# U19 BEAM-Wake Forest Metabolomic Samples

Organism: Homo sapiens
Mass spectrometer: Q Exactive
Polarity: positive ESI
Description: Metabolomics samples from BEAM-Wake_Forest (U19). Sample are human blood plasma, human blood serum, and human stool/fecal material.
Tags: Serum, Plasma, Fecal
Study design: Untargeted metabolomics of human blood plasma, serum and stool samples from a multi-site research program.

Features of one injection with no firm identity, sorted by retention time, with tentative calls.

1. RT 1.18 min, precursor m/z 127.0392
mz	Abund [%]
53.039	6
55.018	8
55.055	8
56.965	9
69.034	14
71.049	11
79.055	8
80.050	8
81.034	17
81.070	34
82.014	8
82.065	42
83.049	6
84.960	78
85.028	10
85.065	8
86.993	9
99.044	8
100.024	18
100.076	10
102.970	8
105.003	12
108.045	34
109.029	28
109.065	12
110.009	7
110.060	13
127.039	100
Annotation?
Composition C6H7O3+; not identified further. A better scan would help confirm this. Much of the strong signal is not assigned to this ion.

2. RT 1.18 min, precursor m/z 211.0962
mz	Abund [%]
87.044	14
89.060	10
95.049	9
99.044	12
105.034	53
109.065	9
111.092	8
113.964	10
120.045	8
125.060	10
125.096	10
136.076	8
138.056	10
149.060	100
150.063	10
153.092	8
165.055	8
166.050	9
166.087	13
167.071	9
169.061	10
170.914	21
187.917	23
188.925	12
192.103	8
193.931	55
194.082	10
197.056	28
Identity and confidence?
Tentative composition C11H15O4+.

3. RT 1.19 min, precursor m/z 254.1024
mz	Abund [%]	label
70.066	37	C4H8N+
72.081	16	C4H10N+
81.070	23	C6H9+
84.081	35	C5H10N+
87.044	100	C4H7O2+
89.060	60	C4H9O2+
99.044	15	C5H7O2+
101.060	17	C5H9O2+
123.081	25	C8H11O+
125.060	15	C7H9O2+
126.055	15	C6H8NO2+
133.086	39	C6H13O3+
140.035	60	C6H6NO3+
154.050	44	C7H8NO3+
158.118	21
167.086	89
192.102	29	C11H14NO2+ loss of CH2O3
196.061	23	C9H10NO4+ loss of C3H6O
219.123	15
227.176	41
236.092	15	C12H14NO4+ loss of H2O
236.128	24
237.076	23	C12H13O5+ loss of NH3
237.112	18
237.123	25
238.107	21
239.149	25
254.103	33	precursor
Identity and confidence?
Ion C12H16NO5+, likely [M+H]+ of C12H15NO5; structure open.

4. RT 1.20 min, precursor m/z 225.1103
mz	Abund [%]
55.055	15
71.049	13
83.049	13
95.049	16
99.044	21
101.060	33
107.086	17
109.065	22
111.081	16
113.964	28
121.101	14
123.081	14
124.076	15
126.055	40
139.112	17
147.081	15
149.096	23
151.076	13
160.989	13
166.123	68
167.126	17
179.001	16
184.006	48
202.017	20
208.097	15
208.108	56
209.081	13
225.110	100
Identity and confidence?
Tentative composition C10H18NaO4+. A better scan would help confirm this.

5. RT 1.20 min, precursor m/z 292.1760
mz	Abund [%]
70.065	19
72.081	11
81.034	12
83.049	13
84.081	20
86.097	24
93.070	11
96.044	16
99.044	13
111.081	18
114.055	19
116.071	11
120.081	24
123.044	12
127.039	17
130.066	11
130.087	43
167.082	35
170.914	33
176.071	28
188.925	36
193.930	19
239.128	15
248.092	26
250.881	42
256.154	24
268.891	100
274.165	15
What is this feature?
Mass differences fit H2O to 274.165, 2 H2O to 256.154. Small ions: 167.082 C8H11N2O2+, 130.087 C6H12NO2+, 116.071 C5H10NO2+, 114.055 C5H8NO2+, 111.081 C7H11O+, 99.044 C5H7O2+, 86.097 C5H12N+, 84.081 C5H10N+, 83.049 C5H7O+, 81.034 C5H5O+, 72.081 C4H10N+, 70.065 C4H8N+. Commonly read as 86.097 (leucine or isoleucine immonium), 84.081 (lysine or pipecolate immonium), 70.065 (proline immonium), though other structures fit.

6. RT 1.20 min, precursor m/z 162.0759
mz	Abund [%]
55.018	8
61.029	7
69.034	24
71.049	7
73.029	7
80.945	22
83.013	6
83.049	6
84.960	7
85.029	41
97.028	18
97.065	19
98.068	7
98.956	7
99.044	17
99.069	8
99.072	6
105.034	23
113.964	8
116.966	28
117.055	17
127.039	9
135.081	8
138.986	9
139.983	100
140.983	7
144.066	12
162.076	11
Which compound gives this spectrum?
Tentative composition C6H12NO4+. Much of the strong signal is not assigned to this ion.

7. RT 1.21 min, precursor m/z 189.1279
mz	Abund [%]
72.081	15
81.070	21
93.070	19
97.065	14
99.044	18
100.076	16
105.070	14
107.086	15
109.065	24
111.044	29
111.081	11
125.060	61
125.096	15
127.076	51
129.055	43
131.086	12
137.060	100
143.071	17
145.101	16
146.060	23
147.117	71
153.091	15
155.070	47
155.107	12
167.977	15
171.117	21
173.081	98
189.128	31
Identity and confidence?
Tentative composition C13H17O+. May be an in-source fragment. Much of the strong signal is not assigned to this ion.

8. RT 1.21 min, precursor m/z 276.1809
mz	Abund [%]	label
70.066	11	C4H8N+
74.097	15	C4H12N+
81.034	17	C5H5O+
84.044	35	C4H6NO+
84.081	24	C5H10N+
86.097	20	C5H12N+
91.888	14
95.049	21	C6H7O+
95.086	11	C7H11+
97.065	12	C6H9O+
99.044	21	C5H7O2+
109.065	16	C7H9O+
116.071	17	C5H10NO2+
120.081	100	C8H10N+
135.081	11	C9H11O+
155.071	13
165.091	21	C10H13O2+
166.086	60
176.071	11
177.092	15	C11H13O2+ loss of C2H13NO3
179.107	11	C11H15O2+ loss of C2H11NO3
195.102	12	C11H15O3+ loss of C2H11NO2
205.087	13
223.097	28
225.113	17
231.113	42
241.108	29
276.182	12	precursor
What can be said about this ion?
Tentatively the lipid CAR 6:0;O (C13H25NO5, [M+H]+). A better scan would help confirm this.

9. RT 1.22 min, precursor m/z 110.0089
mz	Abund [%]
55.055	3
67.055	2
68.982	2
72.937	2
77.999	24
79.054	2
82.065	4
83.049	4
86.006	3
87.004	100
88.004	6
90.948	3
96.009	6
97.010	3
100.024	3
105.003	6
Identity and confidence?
Likely magnesium adduct ion: MgC3H4NO2+.

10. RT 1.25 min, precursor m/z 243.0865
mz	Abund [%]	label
61.029	8	C2H5O2+
83.049	7	C5H7O+
86.097	9
95.049	12	C6H7O+
109.065	12	C7H9O+
114.066	21
123.044	13	C7H7O2+
133.029	11	C8H5O2+
137.060	16	C8H9O2+
140.047	61	C7H8O3+•
155.070	100	C8H11O3+ loss of C3H4O3
156.074	9
165.055	19	C9H9O3+ loss of C2H6O3
179.071	11	C10H11O3+ loss of CH2O2 + H2O
180.042	7
181.050	62	C9H9O4+ loss of C2H6O2
193.050	24	C10H9O4+ loss of CH6O2
195.066	12	C10H11O4+ loss of CH4O2
197.081	10	C10H13O4+ loss of CH2O2
198.113	9
207.065	28	C11H11O4+ loss of 2 H2O
209.081	7
219.081	18
225.076	22	C11H13O5+ loss of H2O
226.107	8
227.091	8
237.091	13
243.087	11	precursor
Annotation?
[M+H]+ of C11H14O6; a weak lead is 2,3-dihydroxy-1-(4-hydroxy-3,5-dimethoxyphenyl)propan-1-one, COc1cc(C(=O)C(O)CO)cc(OC)c1O or something close to it. Class: Organooxygen compounds.
Possible structures for C11H14O6 [M+H]+ (probability): 2,3-dihydroxy-1-(4-hydroxy-3,5-dimethoxyphenyl)propan-1-one, COc1cc(C(=O)C(O)CO)cc(OC)c1O 0.42; none of these 0.58

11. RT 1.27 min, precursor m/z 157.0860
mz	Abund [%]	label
55.055	10	C4H7+
55.935	10
57.034	58	C3H5O+
67.055	5	C5H7+ loss of C3H6O3
69.070	16	C5H9+ loss of C3H4O3
78.997	7
79.054	4	C6H7+ loss of C2H6O3
81.070	5	C6H9+ loss of C2H4O3
83.049	4	C5H7O+ loss of C3H6O2
84.081	4
93.070	30	C7H9+ loss of CH2O2 + H2O
95.086	12	C7H11+ loss of CH2O3
97.008	10
97.065	100	C6H9O+ loss of C2H4O2
98.068	5
106.992	28
111.081	32	C7H11O+ loss of CH2O2
111.968	8
115.076	4	C6H11O2+ loss of C2H2O
121.065	4
123.081	4
125.003	26
128.951	19
135.946	9
139.076	19	C8H11O2+ loss of H2O
141.091	11
146.962	4
157.086	26	precursor
Annotation?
Ion C8H13O3+, likely [M+H]+ of C8H12O3; structure open.

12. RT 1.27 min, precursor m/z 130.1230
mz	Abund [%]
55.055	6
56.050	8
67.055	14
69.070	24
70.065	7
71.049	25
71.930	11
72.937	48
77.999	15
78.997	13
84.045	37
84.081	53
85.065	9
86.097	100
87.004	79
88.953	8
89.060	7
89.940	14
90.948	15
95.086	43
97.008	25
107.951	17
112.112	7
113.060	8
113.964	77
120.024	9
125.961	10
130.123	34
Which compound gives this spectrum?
Tentative composition C7H16NO+. Much of the strong signal is not assigned to this ion.

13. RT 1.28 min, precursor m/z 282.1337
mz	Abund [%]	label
55.055	6	C4H7+
56.050	3
57.070	4	C4H9+
69.070	5	C5H9+
71.086	4	C5H11+
81.070	5	C6H9+
83.060	4
83.086	5	C6H11+
89.060	13	C4H9O2+
93.070	3
95.086	4	C7H11+
97.101	4	C7H13+
100.076	13	C5H10NO+
101.060	42	C5H9O2+
107.086	4
118.086	100	C5H12NO2+
119.090	5
121.101	4
123.044	4	C7H7O2+
133.086	7	C6H13O3+
135.117	4
137.060	5	C8H9O2+
165.055	75	C9H9O3+
166.058	8
183.113	6
247.242	3
258.967	5
282.134	37	precursor
Which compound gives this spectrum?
Ion C14H20NO5+, likely [M+H]+ of C14H19NO5; structure open.

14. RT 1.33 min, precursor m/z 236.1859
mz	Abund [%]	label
55.055	10	C4H7+
72.081	8
73.029	12	C3H5O2+
84.081	16
86.097	8
87.044	65	C4H7O2+
95.049	9	C6H7O+
95.085	15	C7H11+
97.065	22	C6H9O+
99.044	11	C5H7O2+
101.060	12	C5H9O2+
113.964	21
120.081	11
121.065	9	C8H9O+
125.096	10	C8H13O+
127.076	8	C7H11O2+
137.108	18
155.107	100	C9H15O2+ loss of C2H11NO2
156.110	11
173.117	13	C9H17O3+ loss of C2H9NO
192.066	11
192.150	11
201.113	10
213.941	21
218.092	11
218.118	21
219.149	9
220.097	12
Identity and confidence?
Ion C11H26NO4+, likely [M+NH4]+ of C11H22O4; structure open.

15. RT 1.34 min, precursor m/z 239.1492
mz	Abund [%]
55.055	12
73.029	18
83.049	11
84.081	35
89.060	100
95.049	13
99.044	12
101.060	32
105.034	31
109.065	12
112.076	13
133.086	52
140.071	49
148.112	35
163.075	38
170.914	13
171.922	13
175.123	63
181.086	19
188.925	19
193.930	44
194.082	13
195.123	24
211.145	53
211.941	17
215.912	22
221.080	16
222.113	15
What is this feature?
Small ions: 140.071 C7H10NO2+, 133.086 C6H13O3+, 112.076 C6H10NO+, 89.060 C4H9O2+, 84.081 C5H10N+. Commonly read as 133.086 (polyethylene glycol unit), 89.060 (polyethylene glycol unit), 84.081 (lysine or pipecolate immonium), though other structures fit.

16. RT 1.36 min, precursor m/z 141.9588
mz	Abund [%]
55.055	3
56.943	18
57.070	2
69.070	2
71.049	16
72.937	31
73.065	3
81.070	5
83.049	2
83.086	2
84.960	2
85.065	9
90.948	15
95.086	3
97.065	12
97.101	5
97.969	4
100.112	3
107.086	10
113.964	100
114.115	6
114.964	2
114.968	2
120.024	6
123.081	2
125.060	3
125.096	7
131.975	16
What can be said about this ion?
Likely iron adduct ion: FeC3H4NO2+.

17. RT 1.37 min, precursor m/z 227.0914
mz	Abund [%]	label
86.096	2
99.044	2
116.071	3
121.065	3
123.044	17	C7H7O2+
135.081	3
147.044	4	C9H7O2+ loss of C2H8O3
149.060	100	C9H9O2+ loss of C2H6O3
150.063	11
163.075	29	C10H11O2+ loss of CH2O2 + H2O
164.079	4
191.071	30	C11H11O3+ loss of 2 H2O
192.074	4
209.081	17	C11H13O4+ loss of H2O
210.084	2
Identity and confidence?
[M+H]+ of C11H14O5; a weak lead is 4-Hydroxy-5-(3,5-dihydroxyphenyl)valeric acid, O=C(O)CCC(O)Cc1cc(O)cc(O)c1 or something close to it.
Possible structures for C11H14O5 [M+H]+ (probability): 4-Hydroxy-5-(3,5-dihydroxyphenyl)valeric acid, O=C(O)CCC(O)Cc1cc(O)cc(O)c1 0.40; 4-(2,4-dihydroxyphenyl)-4-hydroxypentanoic acid, CC(O)(CCC(=O)O)c1ccc(O)cc1O 0.05; 4-(3,5-dihydroxyphenyl)-4-hydroxypentanoic acid, CC(O)(CCC(=O)O)c1cc(O)cc(O)c1 0.05; none of these 0.50

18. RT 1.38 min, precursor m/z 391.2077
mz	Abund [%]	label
57.070	10	C4H9+
71.086	17	C5H11+
72.081	8	C4H10N+
84.081	4	C5H10N+
86.096	13	C5H12N+
116.071	17	C5H10NO2+
129.103	5	C6H13N2O+
149.023	100	C8H5O3+
150.027	12
150.092	7	C9H12NO+
164.107	13	C10H14NO+
167.034	7	C8H7O4+
170.081	4
198.113	4
210.113	7	C11H16NO3+
212.128	8	C11H18NO3+
229.154	11	C11H21N2O3+
230.139	35	C11H20NO4+
231.142	6
242.102	4	C11H16NO5+
307.165	43	C16H23N2O4+ loss of CH8O4
308.169	11
309.181	24	C16H25N2O4+ loss of CH6O4
355.187	33	C17H27N2O6+ loss of 2 H2O
356.190	7
357.202	4
373.197	7	C17H29N2O7+ loss of H2O
391.209	5	precursor
Best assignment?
Ion C17H31N2O8+, likely [M+H]+ of C17H30N2O8; structure open. Class: Carboxylic acids and derivatives. A better scan would help confirm this.
Possible structures for C17H30N2O8 [M+H]+ (probability): CC(C)CC(NCC(=O)C(O)C(O)C(O)CO)C(=O)N1CCCC1C(=O)O (in silico) 0.13; none of these 0.87

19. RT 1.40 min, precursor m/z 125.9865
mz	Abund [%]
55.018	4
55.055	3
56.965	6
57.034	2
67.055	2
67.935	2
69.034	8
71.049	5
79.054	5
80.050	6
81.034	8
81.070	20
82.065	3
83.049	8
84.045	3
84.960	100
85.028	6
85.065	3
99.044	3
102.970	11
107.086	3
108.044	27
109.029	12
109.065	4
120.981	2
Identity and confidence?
Likely calcium adduct ion: CaC3H4NO2+.
